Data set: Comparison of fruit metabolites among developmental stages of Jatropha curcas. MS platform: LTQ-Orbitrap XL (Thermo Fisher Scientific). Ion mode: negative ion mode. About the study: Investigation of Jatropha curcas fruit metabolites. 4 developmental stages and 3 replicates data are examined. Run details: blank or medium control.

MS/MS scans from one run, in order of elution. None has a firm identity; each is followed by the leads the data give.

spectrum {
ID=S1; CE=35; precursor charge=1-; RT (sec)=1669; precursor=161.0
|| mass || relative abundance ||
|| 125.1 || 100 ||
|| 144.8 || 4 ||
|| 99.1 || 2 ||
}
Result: The ion is C6H3Cl2O-. May be an in-source fragment.

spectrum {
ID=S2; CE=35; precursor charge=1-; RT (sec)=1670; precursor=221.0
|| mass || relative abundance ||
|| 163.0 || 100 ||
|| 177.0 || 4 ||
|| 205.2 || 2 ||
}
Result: The ion is C8H5Cl2O3-. The selected precursor is its M+2 isotope peak.

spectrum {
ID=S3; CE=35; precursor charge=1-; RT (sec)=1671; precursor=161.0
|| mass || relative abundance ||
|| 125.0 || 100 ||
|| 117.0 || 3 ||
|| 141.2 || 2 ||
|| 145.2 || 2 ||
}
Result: The ion is C6H3Cl2O-. May be an in-source fragment.

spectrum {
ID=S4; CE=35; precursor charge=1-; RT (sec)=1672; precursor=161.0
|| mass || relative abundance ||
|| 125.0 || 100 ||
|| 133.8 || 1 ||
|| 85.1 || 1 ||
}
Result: Ion formula probably C6H3Cl2O-. May be an in-source fragment.

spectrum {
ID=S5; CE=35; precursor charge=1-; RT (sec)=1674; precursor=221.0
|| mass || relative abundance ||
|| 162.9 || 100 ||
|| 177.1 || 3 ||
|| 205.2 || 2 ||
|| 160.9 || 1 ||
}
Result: Ion formula probably C8H5Cl2O3-. The selected precursor is its M+2 isotope peak.

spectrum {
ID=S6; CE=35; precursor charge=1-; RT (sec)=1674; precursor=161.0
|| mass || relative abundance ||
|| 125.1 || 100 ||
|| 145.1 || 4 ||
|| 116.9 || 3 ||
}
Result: Ion formula probably C6H3Cl2O-. May be an in-source fragment.

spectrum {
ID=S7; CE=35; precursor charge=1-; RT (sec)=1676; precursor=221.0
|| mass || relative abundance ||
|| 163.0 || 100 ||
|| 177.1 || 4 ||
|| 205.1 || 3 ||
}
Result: The ion is C8H5Cl2O3-. The selected precursor is its M+2 isotope peak.

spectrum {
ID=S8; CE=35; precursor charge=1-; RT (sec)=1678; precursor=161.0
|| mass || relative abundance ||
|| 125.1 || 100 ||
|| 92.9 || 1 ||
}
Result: Ion formula probably C6H3Cl2O-. May be an in-source fragment.

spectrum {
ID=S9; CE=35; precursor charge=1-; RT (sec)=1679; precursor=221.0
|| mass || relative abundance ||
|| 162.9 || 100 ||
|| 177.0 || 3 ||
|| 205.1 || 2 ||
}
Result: Tentatively 2,4-Dichlorophenoxyacetic acid, O=C(O)COc1ccc(Cl)cc1Cl (C8H6Cl2O3, [M-H]-). Likely class: Benzene and substituted derivatives. The selected precursor is its M+2 isotope peak. (p = 0.69)

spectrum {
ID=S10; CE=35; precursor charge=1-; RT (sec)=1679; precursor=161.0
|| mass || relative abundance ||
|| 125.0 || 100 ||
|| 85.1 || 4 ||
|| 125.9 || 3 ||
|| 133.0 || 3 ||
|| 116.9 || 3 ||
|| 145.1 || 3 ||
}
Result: Ion formula probably C6H3Cl2O-. May be an in-source fragment.

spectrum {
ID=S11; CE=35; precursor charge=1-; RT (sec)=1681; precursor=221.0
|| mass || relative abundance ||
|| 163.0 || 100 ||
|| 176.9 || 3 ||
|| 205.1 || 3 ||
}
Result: Ion formula probably C8H5Cl2O3-. The selected precursor is its M+2 isotope peak.

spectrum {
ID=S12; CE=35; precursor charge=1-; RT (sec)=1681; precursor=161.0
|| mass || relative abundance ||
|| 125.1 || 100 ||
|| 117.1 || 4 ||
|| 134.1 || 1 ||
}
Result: Ion formula probably C6H3Cl2O-. May be an in-source fragment.

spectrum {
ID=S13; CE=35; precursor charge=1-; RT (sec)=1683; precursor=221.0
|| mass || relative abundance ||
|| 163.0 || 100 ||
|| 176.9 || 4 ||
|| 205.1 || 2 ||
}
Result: The ion is C8H5Cl2O3-. The selected precursor is its M+2 isotope peak.

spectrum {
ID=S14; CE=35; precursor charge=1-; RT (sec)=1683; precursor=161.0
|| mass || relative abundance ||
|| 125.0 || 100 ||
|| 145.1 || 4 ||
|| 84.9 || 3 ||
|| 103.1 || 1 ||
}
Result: Ion formula probably C6H3Cl2O-. May be an in-source fragment.

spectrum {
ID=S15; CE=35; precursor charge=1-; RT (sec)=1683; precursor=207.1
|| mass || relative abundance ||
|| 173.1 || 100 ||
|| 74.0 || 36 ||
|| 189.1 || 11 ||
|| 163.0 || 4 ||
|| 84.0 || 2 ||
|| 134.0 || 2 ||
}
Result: Ion formula probably C10H11N2OS-. May be an in-source fragment.

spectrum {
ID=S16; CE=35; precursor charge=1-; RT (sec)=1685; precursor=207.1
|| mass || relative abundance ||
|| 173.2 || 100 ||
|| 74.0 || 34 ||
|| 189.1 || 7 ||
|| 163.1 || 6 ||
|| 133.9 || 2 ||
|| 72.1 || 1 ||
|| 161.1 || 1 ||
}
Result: Ion formula probably C10H11N2OS-. May be an in-source fragment.

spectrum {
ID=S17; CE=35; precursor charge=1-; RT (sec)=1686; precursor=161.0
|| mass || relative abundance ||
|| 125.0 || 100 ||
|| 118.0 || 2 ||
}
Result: The ion is C6H3Cl2O-. May be an in-source fragment.

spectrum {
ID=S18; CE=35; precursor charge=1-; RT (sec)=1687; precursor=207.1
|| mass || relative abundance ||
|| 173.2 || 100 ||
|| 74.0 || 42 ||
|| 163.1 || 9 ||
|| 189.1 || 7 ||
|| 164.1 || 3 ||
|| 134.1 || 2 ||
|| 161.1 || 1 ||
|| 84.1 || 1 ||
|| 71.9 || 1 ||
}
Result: Ion formula probably C10H11N2OS-. May be an in-source fragment.

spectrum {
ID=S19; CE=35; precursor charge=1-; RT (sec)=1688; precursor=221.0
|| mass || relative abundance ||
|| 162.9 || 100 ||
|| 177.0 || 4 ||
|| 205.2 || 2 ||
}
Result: Ion formula probably C8H5Cl2O3-. The selected precursor is its M+2 isotope peak.

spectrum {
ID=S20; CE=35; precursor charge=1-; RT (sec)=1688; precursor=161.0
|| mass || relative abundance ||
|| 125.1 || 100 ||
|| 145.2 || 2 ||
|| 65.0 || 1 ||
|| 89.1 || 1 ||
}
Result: Ion formula probably C6H3Cl2O-. This scan alone may not settle the call.

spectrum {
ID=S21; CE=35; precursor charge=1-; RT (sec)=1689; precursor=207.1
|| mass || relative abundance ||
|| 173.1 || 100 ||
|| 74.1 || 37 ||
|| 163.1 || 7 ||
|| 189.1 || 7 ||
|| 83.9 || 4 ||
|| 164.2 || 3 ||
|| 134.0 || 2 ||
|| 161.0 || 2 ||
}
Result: Ion formula probably C10H11N2OS-. May be an in-source fragment.

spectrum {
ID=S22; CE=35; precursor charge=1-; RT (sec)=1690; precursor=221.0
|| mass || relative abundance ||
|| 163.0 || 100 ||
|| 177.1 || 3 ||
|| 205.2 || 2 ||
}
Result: Ion formula probably C8H5Cl2O3-. The selected precursor is its M+2 isotope peak.

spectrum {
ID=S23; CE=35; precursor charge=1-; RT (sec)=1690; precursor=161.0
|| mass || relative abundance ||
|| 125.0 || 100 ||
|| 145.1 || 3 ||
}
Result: Ion formula probably C6H3Cl2O-. This scan alone may not settle the call.

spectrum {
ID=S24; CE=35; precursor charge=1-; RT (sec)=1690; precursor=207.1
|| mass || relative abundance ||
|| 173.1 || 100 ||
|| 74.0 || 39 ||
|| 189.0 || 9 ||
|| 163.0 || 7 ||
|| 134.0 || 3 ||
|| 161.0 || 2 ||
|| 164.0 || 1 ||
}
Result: Ion formula probably C10H11N2OS-. May be an in-source fragment.

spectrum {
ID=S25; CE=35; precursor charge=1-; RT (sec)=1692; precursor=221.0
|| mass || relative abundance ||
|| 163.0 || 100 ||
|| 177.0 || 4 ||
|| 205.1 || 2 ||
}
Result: The ion is C8H5Cl2O3-. The selected precursor is its M+2 isotope peak.

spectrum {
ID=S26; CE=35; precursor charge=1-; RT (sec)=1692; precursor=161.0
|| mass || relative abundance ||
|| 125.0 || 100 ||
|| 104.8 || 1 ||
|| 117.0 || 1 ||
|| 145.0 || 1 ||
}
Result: Ion formula probably C6H3Cl2O-. This scan alone may not settle the call.

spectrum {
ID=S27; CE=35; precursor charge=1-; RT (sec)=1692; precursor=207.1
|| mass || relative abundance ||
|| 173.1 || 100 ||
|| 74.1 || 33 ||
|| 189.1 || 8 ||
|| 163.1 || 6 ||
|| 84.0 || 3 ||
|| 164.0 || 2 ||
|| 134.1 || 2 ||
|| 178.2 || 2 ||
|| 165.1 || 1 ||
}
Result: Ion formula probably C10H11N2OS-. May be an in-source fragment.

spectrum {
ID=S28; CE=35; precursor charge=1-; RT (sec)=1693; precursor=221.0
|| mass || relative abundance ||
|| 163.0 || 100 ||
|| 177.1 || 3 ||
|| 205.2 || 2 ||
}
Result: The ion is C8H5Cl2O3-. The selected precursor is its M+2 isotope peak.

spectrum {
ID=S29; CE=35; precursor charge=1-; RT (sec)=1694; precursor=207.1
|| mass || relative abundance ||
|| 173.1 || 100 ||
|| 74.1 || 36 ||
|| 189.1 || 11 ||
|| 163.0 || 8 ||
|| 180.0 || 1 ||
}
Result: Ion formula probably C10H11N2OS-. May be an in-source fragment.

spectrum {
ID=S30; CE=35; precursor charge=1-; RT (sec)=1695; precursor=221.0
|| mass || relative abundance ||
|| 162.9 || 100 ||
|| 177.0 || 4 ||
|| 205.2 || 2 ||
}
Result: Ion formula probably C8H5Cl2O3-. The selected precursor is its M+2 isotope peak.

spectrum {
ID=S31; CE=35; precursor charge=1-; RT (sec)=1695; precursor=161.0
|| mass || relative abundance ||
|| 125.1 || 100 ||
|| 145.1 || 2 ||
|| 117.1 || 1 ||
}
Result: Ion formula probably C6H3Cl2O-. This scan alone may not settle the call.

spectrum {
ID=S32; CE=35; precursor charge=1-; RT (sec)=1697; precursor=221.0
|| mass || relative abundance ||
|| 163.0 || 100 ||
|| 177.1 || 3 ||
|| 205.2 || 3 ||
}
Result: Ion formula probably C8H5Cl2O3-. The selected precursor is its M+2 isotope peak.

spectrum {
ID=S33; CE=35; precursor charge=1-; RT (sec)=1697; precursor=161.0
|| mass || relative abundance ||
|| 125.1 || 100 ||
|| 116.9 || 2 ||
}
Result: Ion formula probably C6H3Cl2O-. This scan alone may not settle the call.

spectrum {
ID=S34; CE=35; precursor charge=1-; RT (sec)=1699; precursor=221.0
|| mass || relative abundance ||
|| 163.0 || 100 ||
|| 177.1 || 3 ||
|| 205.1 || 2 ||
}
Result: The ion is C8H5Cl2O3-. The selected precursor is its M+2 isotope peak.
